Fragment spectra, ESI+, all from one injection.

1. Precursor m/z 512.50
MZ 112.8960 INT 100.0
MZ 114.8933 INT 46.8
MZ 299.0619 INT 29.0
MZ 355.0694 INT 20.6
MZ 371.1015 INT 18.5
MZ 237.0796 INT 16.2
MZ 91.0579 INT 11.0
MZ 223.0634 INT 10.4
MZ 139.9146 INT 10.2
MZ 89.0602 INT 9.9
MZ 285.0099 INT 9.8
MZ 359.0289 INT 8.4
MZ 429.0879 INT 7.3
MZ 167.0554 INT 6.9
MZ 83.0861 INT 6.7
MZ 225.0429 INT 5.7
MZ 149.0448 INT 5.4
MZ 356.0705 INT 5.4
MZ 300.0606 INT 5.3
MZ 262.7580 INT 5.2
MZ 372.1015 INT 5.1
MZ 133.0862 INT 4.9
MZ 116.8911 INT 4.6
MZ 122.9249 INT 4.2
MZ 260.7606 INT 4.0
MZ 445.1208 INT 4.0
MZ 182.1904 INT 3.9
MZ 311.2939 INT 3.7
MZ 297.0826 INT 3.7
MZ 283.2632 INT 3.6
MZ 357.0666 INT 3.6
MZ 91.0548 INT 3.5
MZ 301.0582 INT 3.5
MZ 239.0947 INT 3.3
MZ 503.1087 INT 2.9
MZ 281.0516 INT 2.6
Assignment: Likely siloxane background ion. This scan alone may not settle the call. (p = 0.93). Eluted at 23.8 min.

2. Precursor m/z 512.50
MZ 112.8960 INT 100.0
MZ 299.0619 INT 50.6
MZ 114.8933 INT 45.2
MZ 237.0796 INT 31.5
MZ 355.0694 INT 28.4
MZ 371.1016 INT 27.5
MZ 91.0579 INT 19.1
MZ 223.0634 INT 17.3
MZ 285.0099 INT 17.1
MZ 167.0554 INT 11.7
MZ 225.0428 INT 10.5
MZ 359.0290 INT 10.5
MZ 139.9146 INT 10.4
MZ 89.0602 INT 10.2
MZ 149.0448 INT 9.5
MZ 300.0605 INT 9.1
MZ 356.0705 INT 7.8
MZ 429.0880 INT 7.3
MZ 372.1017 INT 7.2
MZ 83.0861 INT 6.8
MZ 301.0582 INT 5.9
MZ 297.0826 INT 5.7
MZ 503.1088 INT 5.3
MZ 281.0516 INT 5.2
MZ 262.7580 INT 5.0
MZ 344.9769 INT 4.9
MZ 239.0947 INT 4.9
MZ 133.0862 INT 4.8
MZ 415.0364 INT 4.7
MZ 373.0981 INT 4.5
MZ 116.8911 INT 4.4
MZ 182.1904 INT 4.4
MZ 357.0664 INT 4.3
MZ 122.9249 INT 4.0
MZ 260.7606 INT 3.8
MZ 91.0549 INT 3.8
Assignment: Likely siloxane background ion. This scan alone may not settle the call. (p = 0.93). Eluted at 23.8 min.

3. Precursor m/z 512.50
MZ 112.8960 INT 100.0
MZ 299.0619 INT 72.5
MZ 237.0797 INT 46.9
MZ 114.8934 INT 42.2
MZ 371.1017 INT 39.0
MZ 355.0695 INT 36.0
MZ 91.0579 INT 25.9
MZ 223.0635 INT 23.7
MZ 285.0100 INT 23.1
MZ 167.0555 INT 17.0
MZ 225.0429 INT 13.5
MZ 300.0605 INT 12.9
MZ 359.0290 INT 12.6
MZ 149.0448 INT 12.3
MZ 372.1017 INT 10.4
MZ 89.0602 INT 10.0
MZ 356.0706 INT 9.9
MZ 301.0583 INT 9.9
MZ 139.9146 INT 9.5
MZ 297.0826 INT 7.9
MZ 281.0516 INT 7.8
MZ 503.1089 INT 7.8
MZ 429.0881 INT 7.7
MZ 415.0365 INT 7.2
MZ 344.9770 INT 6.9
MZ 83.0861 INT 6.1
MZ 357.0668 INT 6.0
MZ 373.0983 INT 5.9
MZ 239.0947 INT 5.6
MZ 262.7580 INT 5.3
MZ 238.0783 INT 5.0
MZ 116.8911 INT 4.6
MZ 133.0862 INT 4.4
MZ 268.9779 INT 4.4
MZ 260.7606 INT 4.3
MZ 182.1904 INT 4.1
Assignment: Likely siloxane background ion. This scan alone may not settle the call. (p = 0.93). Eluted at 23.8 min.

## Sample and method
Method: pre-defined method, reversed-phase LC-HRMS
Run type: blank
Keywords: Network
Accession: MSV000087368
